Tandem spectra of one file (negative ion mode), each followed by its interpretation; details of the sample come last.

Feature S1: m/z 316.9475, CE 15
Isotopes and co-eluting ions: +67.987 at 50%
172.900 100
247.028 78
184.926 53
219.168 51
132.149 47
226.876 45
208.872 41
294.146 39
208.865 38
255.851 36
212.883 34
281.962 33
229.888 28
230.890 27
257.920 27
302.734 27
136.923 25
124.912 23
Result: Likely inorganic or metal-containing ion. This scan alone may not settle the call. Observed at 0.5 min.

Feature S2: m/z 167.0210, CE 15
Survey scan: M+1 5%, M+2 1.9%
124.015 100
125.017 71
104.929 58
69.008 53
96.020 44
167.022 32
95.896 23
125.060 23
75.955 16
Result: [M-H]- of C5H4N4O3, probably Uric acid, O=c1[nH]c(=O)c2[nH]c(O)nc2[nH]1. Observed at 1.0 min.
Annotated peaks: m/z 167.022 C5H3N4O3- (precursor) | m/z 124.015 C4H2N3O2- | m/z 96.020 C3H2N3O- | m/z 69.008 C2HN2O-
Ranked candidates for C5H4N4O3 [M-H]-: 0.73 Uric acid, O=c1[nH]c(=O)c2[nH]c(O)nc2[nH]1 | 0.08 7-oxido-3,7-dihydropurin-7-ium-2,6-dione, O=c1[nH]c2c(c(=O)[nH]1)[NH+]([O-])C=N2 | 0.05 2,4-dihydro-1H-pyrazolo[4,3-d]pyrimidine-3,5,7-trione, O=c1[nH]c(=O)c2[nH][nH]c(=O)c2[nH]1 | 0.14 something else

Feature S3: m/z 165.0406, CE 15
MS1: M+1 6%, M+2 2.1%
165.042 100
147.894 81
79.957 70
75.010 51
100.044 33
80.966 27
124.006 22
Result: Best ion formula, uncertain: C5H9O6-. Much of the strong signal is not assigned to this ion. Observed at 0.8 min.

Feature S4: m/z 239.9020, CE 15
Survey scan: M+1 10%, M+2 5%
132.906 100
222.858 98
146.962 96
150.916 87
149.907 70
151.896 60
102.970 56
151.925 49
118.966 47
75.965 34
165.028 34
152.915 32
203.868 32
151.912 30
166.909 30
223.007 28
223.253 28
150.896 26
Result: Likely inorganic or metal-containing ion. This scan alone may not settle the call. Observed at 0.2 min.

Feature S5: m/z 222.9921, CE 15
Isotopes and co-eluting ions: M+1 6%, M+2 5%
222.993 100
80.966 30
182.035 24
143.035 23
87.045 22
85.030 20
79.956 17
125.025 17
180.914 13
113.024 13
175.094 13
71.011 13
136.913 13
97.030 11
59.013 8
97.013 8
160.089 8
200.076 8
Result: Best ion formula, uncertain: C6H7O7S-. Observed at 1.2 min.
Annotated peaks: m/z 222.993 C6H7O7S- (precursor) | m/z 143.035 C6H7O4- | m/z 125.025 C6H5O3- | m/z 113.024 C5H5O3- | m/z 97.030 C5H5O2- | m/z 87.045 C4H7O2- | m/z 85.030 C4H5O2- | m/z 80.966 HO3S- | m/z 59.013 C2H3O2-

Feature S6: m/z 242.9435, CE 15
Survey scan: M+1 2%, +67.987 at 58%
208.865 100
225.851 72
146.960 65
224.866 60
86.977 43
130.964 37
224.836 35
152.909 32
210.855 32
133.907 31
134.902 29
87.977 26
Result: Likely inorganic or metal-containing ion. This scan alone may not settle the call. Observed at 0.1 min.

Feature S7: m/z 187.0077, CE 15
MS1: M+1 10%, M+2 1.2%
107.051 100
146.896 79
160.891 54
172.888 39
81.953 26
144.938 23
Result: Best ion formula, uncertain: C7H7O4S-. This scan alone may not settle the call. Much of the strong signal is not assigned to this ion. Observed at 0.5 min.

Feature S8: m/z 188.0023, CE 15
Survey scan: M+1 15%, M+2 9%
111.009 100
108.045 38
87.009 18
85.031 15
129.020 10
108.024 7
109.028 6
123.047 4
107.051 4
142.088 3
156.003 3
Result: C6H6NO4S-; most likely C6H7NO4S as [M-H]-. No structure assigned. This scan alone may not settle the call. Observed at 1.1 min.
Annotated peaks: m/z 129.020 C5H5O4- | m/z 111.009 C5H3O3- | m/z 108.045 C6H6NO- | m/z 87.009 C3H3O3-
Ranked candidates for C6H7NO4S [M-H]-: 0.13 2-aminophenol-4-sulfonic acid, Nc1cc(S(=O)(=O)O)ccc1O | 0.87 something else

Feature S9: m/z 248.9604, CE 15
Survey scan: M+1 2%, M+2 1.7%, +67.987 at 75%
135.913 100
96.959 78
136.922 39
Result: Likely inorganic or metal-containing ion. This scan alone may not settle the call. Observed at 0.5 min.

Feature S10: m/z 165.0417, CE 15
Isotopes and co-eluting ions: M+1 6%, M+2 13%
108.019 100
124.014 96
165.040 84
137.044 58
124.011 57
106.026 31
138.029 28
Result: Ion formula C6H5N4O2-; adduct and structure open. This scan alone may not settle the call. Much of the strong signal is not assigned to this ion. Observed at 1.2 min.

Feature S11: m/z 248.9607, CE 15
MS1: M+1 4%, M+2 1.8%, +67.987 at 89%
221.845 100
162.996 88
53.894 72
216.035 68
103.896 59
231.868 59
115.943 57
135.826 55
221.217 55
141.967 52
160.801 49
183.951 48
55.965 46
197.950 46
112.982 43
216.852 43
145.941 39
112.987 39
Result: Likely inorganic or metal-containing ion. This scan alone may not settle the call. Observed at 0.6 min.

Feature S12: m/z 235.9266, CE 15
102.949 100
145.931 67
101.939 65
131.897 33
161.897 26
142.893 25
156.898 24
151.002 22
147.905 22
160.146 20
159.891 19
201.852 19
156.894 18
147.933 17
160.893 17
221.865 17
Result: Likely inorganic or metal-containing ion. This scan alone may not settle the call. Observed at 0.1 min.

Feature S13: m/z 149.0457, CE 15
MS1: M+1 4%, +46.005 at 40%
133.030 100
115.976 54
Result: Ion formula C5H9O5-; adduct and structure open. This scan alone may not settle the call. Much of the strong signal is not assigned to this ion. Observed at 0.8 min.

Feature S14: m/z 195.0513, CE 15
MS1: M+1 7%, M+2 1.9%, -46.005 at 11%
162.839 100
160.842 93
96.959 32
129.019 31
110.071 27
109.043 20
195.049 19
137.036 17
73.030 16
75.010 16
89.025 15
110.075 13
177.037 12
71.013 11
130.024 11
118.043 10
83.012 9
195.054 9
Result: Best ion formula, uncertain: C6H11O7-. Much of the strong signal is not assigned to this ion. Observed at 0.7 min.

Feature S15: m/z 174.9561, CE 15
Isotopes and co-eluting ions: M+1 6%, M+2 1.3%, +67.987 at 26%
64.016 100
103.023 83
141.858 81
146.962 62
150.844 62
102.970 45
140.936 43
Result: Best ion formula, uncertain: CH5O6P2-. Much of the strong signal is not assigned to this ion. Observed at 0.1 min.

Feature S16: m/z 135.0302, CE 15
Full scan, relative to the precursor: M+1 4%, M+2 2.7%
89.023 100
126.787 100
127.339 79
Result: Ion formula C4H7O5-; adduct and structure open. This scan alone may not settle the call. Much of the strong signal is not assigned to this ion. Observed at 0.7 min.

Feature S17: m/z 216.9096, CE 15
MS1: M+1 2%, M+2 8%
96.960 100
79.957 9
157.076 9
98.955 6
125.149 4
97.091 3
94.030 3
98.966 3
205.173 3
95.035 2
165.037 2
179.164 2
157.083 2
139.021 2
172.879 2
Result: Likely inorganic or metal-containing ion. This scan alone may not settle the call. Observed at 0.9 min.

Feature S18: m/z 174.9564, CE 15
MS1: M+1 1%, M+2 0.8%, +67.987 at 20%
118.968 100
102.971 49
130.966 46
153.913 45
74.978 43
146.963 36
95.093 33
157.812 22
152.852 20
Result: Likely inorganic or metal-containing ion. This scan alone may not settle the call. Observed at 0.6 min.

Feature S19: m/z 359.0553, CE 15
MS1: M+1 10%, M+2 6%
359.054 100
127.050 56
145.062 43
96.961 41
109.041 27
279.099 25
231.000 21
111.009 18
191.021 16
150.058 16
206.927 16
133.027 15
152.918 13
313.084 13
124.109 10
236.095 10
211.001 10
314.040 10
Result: Best ion formula, uncertain: C13H15N2O8S-. Observed at 1.0 min.
Annotated peaks: m/z 359.054 C13H15N2O8S- (precursor) | m/z 279.099 C13H15N2O5- | m/z 191.021 C6H7O7- | m/z 145.062 C5H9N2O3- | m/z 127.050 C5H7N2O2- | m/z 111.009 C5H3O3- | m/z 109.041 C5H5N2O- | m/z 96.961 HO4S-
Ranked candidates for C13H16N2O8S [M-H]-: 0.08 NC(=O)CCC(NC(=O)Cc1ccc(OS(=O)(=O)O)cc1)C(=O)O (in silico) | 0.04 Fumisoquin B, NC1CC(O)C2C(O)c3ccc(OS(=O)(=O)O)c(O)c3CN2C1=O | 0.03 NC(=O)CCC(NC(=O)Cc1cccc(OS(=O)(=O)O)c1)C(=O)O (in silico) | 0.03 Cc1cc(OS(=O)(=O)O)cc(C(=O)NC(CCC(N)=O)C(=O)O)c1 (in silico) | 0.82 something else

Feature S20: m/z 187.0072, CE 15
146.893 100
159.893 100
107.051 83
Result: Best ion formula, uncertain: C7H7O4S-. Much of the strong signal is not assigned to this ion. The spectrum may be mixed. Observed at 0.3 min.

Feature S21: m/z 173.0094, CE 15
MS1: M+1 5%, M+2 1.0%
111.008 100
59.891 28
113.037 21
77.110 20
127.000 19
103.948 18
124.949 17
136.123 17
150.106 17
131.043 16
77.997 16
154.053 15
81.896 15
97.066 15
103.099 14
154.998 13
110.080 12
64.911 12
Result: C6H5O6-; most likely C6H6O6 as [M-H]-. No structure assigned. Much of the strong signal is not assigned to this ion. Observed at 0.8 min.

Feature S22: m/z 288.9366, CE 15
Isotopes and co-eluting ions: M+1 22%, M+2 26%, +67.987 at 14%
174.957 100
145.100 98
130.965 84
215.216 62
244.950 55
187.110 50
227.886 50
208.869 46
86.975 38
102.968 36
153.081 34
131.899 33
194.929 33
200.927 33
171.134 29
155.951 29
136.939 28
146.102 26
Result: Likely inorganic or metal-containing ion. This scan alone may not settle the call. Observed at 0.6 min.

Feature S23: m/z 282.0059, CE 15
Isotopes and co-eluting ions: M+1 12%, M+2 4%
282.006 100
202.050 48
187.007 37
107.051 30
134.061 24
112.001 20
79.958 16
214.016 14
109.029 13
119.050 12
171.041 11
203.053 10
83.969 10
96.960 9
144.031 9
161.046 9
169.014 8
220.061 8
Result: Tentatively tyrosine O-sulfate, NC(Cc1ccc(OS(=O)(=O)O)cc1)C(=O)O (C9H11NO6S, [M+Na-2H]-). Likely class: Carboxylic acids and derivatives. This ion alone may not settle the call. Observed at 1.3 min.
Annotated peaks: m/z 282.006 C9H9NNaO6S- (precursor) | m/z 202.050 C9H9NNaO3- | m/z 187.007 C7H7O4S- | m/z 169.014 C7H5O5- | m/z 161.046 C6H9O5- | m/z 144.031 C5H6NO4- | m/z 134.061 C8H8NO- | m/z 119.050 C8H7O- | m/z 112.001 C2H3NNaO3- | m/z 107.051 C7H7O- | m/z 96.960 HO4S-

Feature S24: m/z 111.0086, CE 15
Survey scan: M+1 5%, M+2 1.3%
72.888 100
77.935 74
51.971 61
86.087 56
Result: Ion formula C5H3O3-; adduct and structure open. Much of the strong signal is not assigned to this ion. Observed at 1.1 min.

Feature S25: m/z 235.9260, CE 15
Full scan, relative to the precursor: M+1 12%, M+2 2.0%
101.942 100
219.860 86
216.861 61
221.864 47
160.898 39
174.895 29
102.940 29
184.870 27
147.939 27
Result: Likely inorganic or metal-containing ion. This scan alone may not settle the call. Observed at 0.5 min.

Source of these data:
MS platform: Waters SYNAPT G2-S
